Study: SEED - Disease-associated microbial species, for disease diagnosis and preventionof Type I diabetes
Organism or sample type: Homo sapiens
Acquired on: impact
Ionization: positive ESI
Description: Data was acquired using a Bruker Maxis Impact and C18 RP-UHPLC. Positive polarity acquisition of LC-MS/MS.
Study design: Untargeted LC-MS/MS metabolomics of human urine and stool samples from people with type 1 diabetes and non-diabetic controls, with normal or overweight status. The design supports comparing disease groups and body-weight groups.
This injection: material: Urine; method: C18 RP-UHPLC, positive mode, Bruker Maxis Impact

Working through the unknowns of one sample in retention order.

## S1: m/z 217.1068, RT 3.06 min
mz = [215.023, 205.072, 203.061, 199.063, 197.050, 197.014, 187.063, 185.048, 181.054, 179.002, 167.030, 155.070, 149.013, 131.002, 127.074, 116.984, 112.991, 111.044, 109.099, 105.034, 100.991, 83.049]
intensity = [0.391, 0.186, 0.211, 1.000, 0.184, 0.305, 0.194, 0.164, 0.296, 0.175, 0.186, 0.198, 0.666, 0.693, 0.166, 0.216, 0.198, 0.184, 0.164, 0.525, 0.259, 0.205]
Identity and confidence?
Tentative composition C10H17O5+. This spectrum alone may not be enough to confirm it. Much of the strong signal is not assigned to this ion.

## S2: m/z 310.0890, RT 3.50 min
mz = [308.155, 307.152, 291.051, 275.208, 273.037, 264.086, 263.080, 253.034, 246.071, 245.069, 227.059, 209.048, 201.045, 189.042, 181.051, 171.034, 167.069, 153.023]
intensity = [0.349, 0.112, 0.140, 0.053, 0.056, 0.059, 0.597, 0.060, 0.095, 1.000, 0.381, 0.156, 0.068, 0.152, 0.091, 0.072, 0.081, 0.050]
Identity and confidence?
Formula candidates: C14H16NO7+, score 0.17.

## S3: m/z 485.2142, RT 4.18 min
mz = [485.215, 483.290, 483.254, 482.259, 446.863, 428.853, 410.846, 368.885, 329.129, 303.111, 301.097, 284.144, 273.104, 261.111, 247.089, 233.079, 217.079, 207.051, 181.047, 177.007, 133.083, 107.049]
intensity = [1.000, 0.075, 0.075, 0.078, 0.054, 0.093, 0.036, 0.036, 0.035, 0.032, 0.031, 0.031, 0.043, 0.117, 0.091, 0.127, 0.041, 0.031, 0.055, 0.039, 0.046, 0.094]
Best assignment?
The ion is C25H34NaO8+. Another ion of the same compound would help confirm this.

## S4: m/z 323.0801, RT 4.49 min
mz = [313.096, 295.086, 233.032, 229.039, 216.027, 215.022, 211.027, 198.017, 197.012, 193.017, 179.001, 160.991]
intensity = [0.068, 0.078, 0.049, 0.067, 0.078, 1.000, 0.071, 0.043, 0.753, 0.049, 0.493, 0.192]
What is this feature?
Reads as metal adduct ion. Confidence 0.58.

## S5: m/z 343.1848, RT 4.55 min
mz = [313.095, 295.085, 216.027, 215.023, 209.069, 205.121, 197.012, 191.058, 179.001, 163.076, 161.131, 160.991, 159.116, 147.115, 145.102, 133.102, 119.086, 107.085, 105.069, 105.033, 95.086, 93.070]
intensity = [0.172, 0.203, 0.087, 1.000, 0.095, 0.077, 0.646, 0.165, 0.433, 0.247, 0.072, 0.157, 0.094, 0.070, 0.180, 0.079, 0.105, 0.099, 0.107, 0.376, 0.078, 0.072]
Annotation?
Tentative composition C19H28NaO4+. Another ion of the same compound would help confirm this. Much of the strong signal is not assigned to this ion.

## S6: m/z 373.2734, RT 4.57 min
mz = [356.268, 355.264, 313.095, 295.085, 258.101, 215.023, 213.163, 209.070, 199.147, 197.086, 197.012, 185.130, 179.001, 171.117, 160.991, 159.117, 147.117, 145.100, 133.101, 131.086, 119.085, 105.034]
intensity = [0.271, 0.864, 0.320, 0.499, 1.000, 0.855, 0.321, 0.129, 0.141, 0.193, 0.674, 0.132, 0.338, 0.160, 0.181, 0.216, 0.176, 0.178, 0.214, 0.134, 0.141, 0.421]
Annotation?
The ion is C24H37O3+. Much of the strong signal is not assigned to this ion.

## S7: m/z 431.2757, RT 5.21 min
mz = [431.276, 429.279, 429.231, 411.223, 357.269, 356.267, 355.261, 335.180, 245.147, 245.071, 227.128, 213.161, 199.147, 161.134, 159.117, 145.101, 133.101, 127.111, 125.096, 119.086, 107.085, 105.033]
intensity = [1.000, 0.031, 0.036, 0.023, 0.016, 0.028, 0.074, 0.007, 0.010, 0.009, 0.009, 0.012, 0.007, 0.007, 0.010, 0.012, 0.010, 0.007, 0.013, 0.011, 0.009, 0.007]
ion = ["C24H40NaO5+ (precursor)", "", "", "", "", "", "", "C17H28NaO5+", "", "", "", "", "", "C12H17+", "C12H15+", "", "C10H13+", "C8H15O+", "", "C9H11+", "C8H11+", ""]
What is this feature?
Likely cholic acid, CC(CCC(=O)O)C1CCC2C3C(O)CC4CC(O)CCC4(C)C3CC(O)C12C or a close isomer (C24H40O5, [M+Na]+). Class: Steroids and steroid derivatives. Confidence 0.89.
Structure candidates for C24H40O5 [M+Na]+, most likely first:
  cholic acid, CC(CCC(=O)O)C1CCC2C3C(O)CC4CC(O)CCC4(C)C3CC(O)C12C 37%
  1,3,12-Trihydroxycholan-24-oic acid, CC(CCC(=O)O)C1CCC2C3CCC4CC(O)CC(O)C4(C)C3CC(O)C12C 9%
  3alpha,11beta,12beta-Trihydroxy-5beta-cholan-24-oic Acid, CC(CCC(=O)O)C1CCC2C3CCC4CC(O)CCC4(C)C3C(O)C(O)C12C 7%
  3alpha,12alpha,15alpha-Trihydroxy-5beta-cholan-24-oic Acid, CC(CCC(=O)O)C1CC(O)C2C3CCC4CC(O)CCC4(C)C3CC(O)C12C 5%
  3alpha,12alpha,16alpha-Trihydroxy-5beta-cholan-24-oic Acid, CC(CCC(=O)O)C1C(O)CC2C3CCC4CC(O)CCC4(C)C3CC(O)C21C 4%
  other 38%

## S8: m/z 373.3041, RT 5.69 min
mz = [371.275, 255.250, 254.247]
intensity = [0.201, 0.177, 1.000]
ion = ["", "", "C16H32NO+"]
Best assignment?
Likely CCCCCCCCCCCCCC(=O)NCCN(CCO)CC(=O)O or a close isomer (C20H40N2O4, [M+H]+). Class: Carboxylic acids and derivatives. Confidence 0.72.
Structure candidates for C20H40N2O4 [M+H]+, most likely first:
  CCCCCCCCCCCCCC(=O)NCCN(CCO)CC(=O)O 72%
  other 28%

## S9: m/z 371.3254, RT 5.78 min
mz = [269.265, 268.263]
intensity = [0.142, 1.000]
ion = ["", "C17H34NO+"]
What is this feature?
Tentative composition C21H43N2O3+. Confidence 0.73.

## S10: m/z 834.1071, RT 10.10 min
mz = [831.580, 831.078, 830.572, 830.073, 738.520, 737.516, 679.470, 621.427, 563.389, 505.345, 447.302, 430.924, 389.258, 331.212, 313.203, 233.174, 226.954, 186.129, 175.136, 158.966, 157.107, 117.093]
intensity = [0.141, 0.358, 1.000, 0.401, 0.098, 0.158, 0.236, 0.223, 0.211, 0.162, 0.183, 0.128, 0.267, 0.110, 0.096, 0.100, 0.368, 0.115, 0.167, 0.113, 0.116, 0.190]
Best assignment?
By mass alone: 117.093 C6H13O2+.

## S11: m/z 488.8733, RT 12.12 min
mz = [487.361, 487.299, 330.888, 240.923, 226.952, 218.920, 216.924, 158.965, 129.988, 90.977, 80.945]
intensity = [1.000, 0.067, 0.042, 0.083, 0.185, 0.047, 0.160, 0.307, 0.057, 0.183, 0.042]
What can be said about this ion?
Reads as inorganic or metal-containing ion. Confidence 0.80.
